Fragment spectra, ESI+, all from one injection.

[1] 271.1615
[43.018 : 58 C2H3O+; 55.017 : 101 C3H3O+; 55.054 : 1000 C4H7+; 56.057 : 57; 69.033 : 37; 69.069 : 50 C5H9+; 83.060 : 57 C4H7N2+; 83.085 : 43 C6H11+; 84.043 : 199 C4H6NO+; 97.100 : 129 C7H13+; 101.069 : 65 C4H9N2O+; 125.095 : 113 C8H13O+; 129.065 : 119 C5H9N2O2+; 130.048 : 901 C5H8NO3+; 131.051 : 93; 142.121 : 68 C8H16NO+; 147.075 : 285 C5H11N2O3+]
Assignment: Tentatively the lipid FA 8:1 amide of glutamine (C13H22N2O4, [M+H]+). RT 8.5 min. Collision energy 20.

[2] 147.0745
[41.040 : 468 C3H5+; 43.044 : 73; 56.048 : 1000 C3H6N+ (C2H5NO3 lost); 84.044 : 113 C4H6NO+ (CH5NO2 lost); 117.067 : 427 C4H9N2O2+ (CH2O lost)]
Assignment: Ion C5H11N2O3+, likely [M+H]+ of C5H10N2O3; structure open. Class: Carboxylic acids and derivatives. RT 8.5 min. Collision energy 20.
Structure candidates for C5H10N2O3 [M+H]+, most likely first: Glutamine, NC(=O)CCC(N)C(=O)O, p=41%; none of these, p=59%

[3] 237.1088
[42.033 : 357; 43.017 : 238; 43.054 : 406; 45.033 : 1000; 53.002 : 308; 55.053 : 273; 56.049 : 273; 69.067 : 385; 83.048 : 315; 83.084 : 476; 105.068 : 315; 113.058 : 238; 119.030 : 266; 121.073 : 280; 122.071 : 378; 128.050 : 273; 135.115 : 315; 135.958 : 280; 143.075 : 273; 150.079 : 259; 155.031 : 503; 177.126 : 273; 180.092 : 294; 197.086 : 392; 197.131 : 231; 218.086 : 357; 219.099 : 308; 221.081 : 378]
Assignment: Neutral losses: H2O to 219.099, C5H8O4 to 105.068. Fragments with one fitting formula: 83.084 C6H11+, 56.049 C3H6N+, 55.053 C4H7+, 45.033 C2H5O+, 43.054 C3H7+, 43.017 C2H3O+, 42.033 C2H4N+. RT 8.5 min. Collision energy 20.

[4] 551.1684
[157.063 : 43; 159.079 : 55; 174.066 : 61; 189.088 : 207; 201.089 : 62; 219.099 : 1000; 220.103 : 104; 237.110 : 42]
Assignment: Formula candidates: C21H31N2O15+ 0.20. RT 8.5 min. Collision energy 20.

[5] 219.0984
[43.017 : 373 C2H3O+; 43.053 : 258 C3H7+; 53.038 : 399 C4H5+; 67.053 : 248 C5H7+; 72.081 : 320; 91.053 : 252 C7H7+; 115.052 : 944 C9H7+; 116.055 : 199; 127.051 : 278; 128.060 : 984; 129.068 : 379 C10H9+ (C3H6O3 lost); 131.049 : 650 C9H7O+ (C4H8O2 lost); 131.083 : 454 C10H11+ (C3H4O3 lost); 135.042 : 229 C8H7O2+ (C5H8O lost); 141.069 : 621 C11H9+ (C2H6O3 lost); 142.076 : 209; 144.084 : 196; 146.072 : 232; 157.063 : 506 C11H9O+ (C2H6O2 lost); 162.098 : 193; 169.062 : 317; 174.066 : 1000; 175.076 : 261 C11H11O2+ (C2H4O lost); 188.078 : 190; 189.089 : 761 C12H13O2+ (CH2O lost); 201.090 : 680 C13H13O2+ (H2O lost); 215.070 : 186; 219.099 : 252 precursor]
Assignment: Ion C13H15O3+, likely [M+H]+ of C13H14O3; structure open. This scan alone may not settle the call. RT 8.5 min. Collision energy 20.

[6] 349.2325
[43.018 : 236 C2H3O+; 55.053 : 515 C4H7+; 60.080 : 253; 61.028 : 249 C2H5O2+; 61.038 : 1000; 95.084 : 369 C7H11+; 105.070 : 258 C8H9+; 115.052 : 236 C9H7+; 116.060 : 271; 117.068 : 382 C9H9+; 120.088 : 240; 130.077 : 343; 131.048 : 455 C9H7O+; 135.079 : 240 C9H11O+; 145.100 : 271 C11H13+; 147.080 : 343 C10H11O+; 160.085 : 292; 173.131 : 348 C13H17+; 197.130 : 288; 229.013 : 343; 271.202 : 382 C19H27O+ (C2H6O3 lost); 295.201 : 305 C21H27O+ (3 H2O lost); 296.091 : 266; 297.108 : 236; 331.181 : 258; 331.221 : 721 C21H31O3+ (H2O lost); 332.226 : 356; 349.232 : 442 precursor]
Assignment: Ion formula C21H33O4+; adduct and structure open. This scan alone may not settle the call. RT 8.5 min. Collision energy 20.
Structure candidates for C21H32O4 [M+H]+, most likely first: CC(=O)C1(O)CCC2C3CCC4CC(O)CCC4(C)C3C(=O)CC21C, p=28%; Alfadolone, CC12CC(=O)C3C(CCC4CC(O)CCC43C)C1CCC2C(=O)CO, p=25%; 5beta-dihydrocorticosterone, CC12CC(O)C3C(CCC4CC(=O)CCC43C)C1CCC2C(=O)CO, p=9%; none of these, p=38%

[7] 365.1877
[43.017 : 227 C2H3O+; 44.979 : 105 CHS+; 45.033 : 192 C2H5O+; 55.018 : 105 C3H3O+; 67.053 : 280 C5H7+; 81.069 : 242 C6H9+; 84.080 : 625 C5H10N+; 95.012 : 95 C5H3O2+; 95.083 : 169; 123.078 : 534 C8H11O+; 130.085 : 147 C6H12NO2+; 141.015 : 176 C2H9N2OS2+; 147.113 : 224 C6H15N2O2+; 153.126 : 122 C10H17O+; 171.082 : 697 C9H15OS+; 181.084 : 110 C10H13O3+; 191.068 : 158; 206.149 : 153; 219.084 : 1000 C10H19OS2+; 220.086 : 144; 240.143 : 102 C13H22NOS+; 254.155 : 486 C14H24NOS+; 255.159 : 220; 256.146 : 112; 302.156 : 122 C15H28NOS2+ (CH5NO2 lost); 308.143 : 98; 317.185 : 742 C15H29N2O3S+ (CH4S lost); 365.187 : 990 precursor]
Assignment: Ion C16H33N2O3S2+, likely [M+H]+ of C16H32N2O3S2; structure open. This scan alone may not settle the call. RT 8.5 min. Collision energy 20.
Structure candidates for C16H32N2O3S2 [M+H]+, most likely first: CSCCC(CCCCC(=O)NCCCCC(N)C(=O)O)SC (in silico), p=13%; none of these, p=87%

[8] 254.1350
[41.039 : 606 C3H5+; 42.032 : 253 C2H4N+; 43.054 : 337 C3H7+; 53.039 : 213 C4H5+; 55.017 : 350 C3H3O+; 55.054 : 1000 C4H7+; 57.032 : 133 C3H5O+; 57.051 : 177; 62.989 : 167; 67.053 : 237 C5H7+; 69.068 : 203 C5H9+; 73.026 : 183; 83.059 : 190; 84.043 : 620 C4H6NO+; 84.055 : 170; 91.051 : 137; 98.067 : 170; 100.075 : 167 C5H10NO+; 125.098 : 320; 128.062 : 133; 130.048 : 270 C5H8NO3+; 132.050 : 140; 143.087 : 137; 152.054 : 133; 189.124 : 137; 197.130 : 147; 225.084 : 180; 235.123 : 180]
Assignment: Best ion formula, uncertain: C13H20NO4+. This scan alone may not settle the call. RT 8.5 min. Collision energy 20.

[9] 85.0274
[53.001 : 714 C3HO+ (CH4O lost); 56.025 : 914; 56.049 : 1000]
Assignment: Best ion formula, uncertain: C4H5O2+. May be an in-source fragment. RT 8.5 min. Collision energy 20.

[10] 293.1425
[43.017 : 529 C2H3O+; 43.054 : 258 C3H7+; 45.034 : 365 C2H5O+; 55.017 : 234; 56.049 : 287 C3H6N+; 58.064 : 176 C3H8N+; 72.938 : 258; 103.052 : 205; 115.052 : 873; 131.047 : 184; 133.058 : 332 C4H9N2O3+; 143.048 : 353 C10H7O+; 154.133 : 213; 160.048 : 340; 161.056 : 234; 169.059 : 180; 175.072 : 254; 177.089 : 225; 179.089 : 258; 181.098 : 180; 184.120 : 213; 188.046 : 701; 203.068 : 767 C10H12NaO3+ (C3H10N2O lost); 205.074 : 381; 218.128 : 271; 250.179 : 213; 261.107 : 213; 293.143 : 1000 precursor]
Assignment: Tentatively the lipid FA 8:1 amide of glutamine (C13H22N2O4, [M+Na]+). This ion alone may not settle the call. RT 8.5 min. Collision energy 20.

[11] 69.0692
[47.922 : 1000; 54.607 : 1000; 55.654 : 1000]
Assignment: Best ion formula, uncertain: C5H9+. May be an in-source fragment. RT 8.5 min. Collision energy 20.

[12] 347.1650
[43.017 : 178 C2H3O+; 43.054 : 187 C3H7+; 44.051 : 155; 45.032 : 261 C2H5O+; 55.052 : 454 C4H7+; 61.039 : 503; 67.053 : 270 C5H7+; 69.068 : 575 C5H9+; 85.026 : 187 C4H5O2+; 93.069 : 259 C7H9+; 95.012 : 204 C5H3O2+; 95.085 : 411 C7H11+; 103.052 : 287 C8H7+; 105.067 : 276; 107.083 : 1000 C8H11+; 115.127 : 164; 122.036 : 152; 123.006 : 463; 133.095 : 164; 135.114 : 962 C10H15+; 143.085 : 167 C11H11+; 153.125 : 919 C10H17O+; 159.078 : 175 C11H11O+; 171.102 : 175 C9H15O3+; 229.016 : 276; 236.161 : 167; 247.130 : 328 C15H19O3+; 331.224 : 175]
Assignment: Best ion formula, uncertain: C16H27O8+. This scan alone may not settle the call. RT 8.4 min. Collision energy 20.

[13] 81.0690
[52.730 : 122; 53.037 : 1000 C4H5+ (C2H4 lost); 64.029 : 514; 74.127 : 122]
Assignment: Best ion formula, uncertain: C6H9+. May be an in-source fragment. RT 8.5 min. Collision energy 20.

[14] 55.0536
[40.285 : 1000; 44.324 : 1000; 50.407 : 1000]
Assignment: Best ion formula, uncertain: C4H7+. May be an in-source fragment. Some main peaks are unassigned, so the spectrum may be mixed. RT 8.5 min. Collision energy 20.

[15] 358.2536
[41.038 : 78 C3H5+; 43.055 : 103 C3H7+; 44.023 : 48; 44.050 : 86 C2H6N+; 44.057 : 56; 55.054 : 129 C4H7+; 55.062 : 76; 57.033 : 71 C3H5O+; 57.069 : 149 C4H9+; 60.044 : 44 C2H6NO+; 60.080 : 254 C3H10N+; 61.039 : 345; 67.053 : 89 C5H7+; 69.069 : 69 C5H9+; 72.088 : 48; 85.028 : 601 C4H5O2+; 109.064 : 48 C7H9O+; 119.083 : 57 C9H11+; 124.073 : 44; 131.047 : 47 C9H7O+; 138.076 : 67 C4H12NO4+; 144.099 : 69 C7H14NO2+; 147.042 : 56 C9H7O2+; 170.057 : 51; 179.140 : 79; 183.085 : 47; 189.049 : 67; 358.254 : 1000 precursor]
Assignment: Tentatively the lipid CAR 12:1;O (C19H35NO5, [M+H]+). This scan alone may not settle the call. RT 8.5 min. Collision energy 20.

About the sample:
Organism: Homo sapiens
Mass spectrometer: Bruker TIMS tof MS
Study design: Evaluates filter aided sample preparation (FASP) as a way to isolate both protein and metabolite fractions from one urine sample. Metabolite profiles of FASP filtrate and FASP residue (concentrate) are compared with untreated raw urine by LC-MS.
Sample: material: urine; extract: FASP filtrate; chromatography: Reversed phase; Bruker Intensity Solo 1.8 C18-2 (2.1 × 100 mm 1.8 μm 90 Å); sample source: Urine; factor: Metabolite peak Area
Data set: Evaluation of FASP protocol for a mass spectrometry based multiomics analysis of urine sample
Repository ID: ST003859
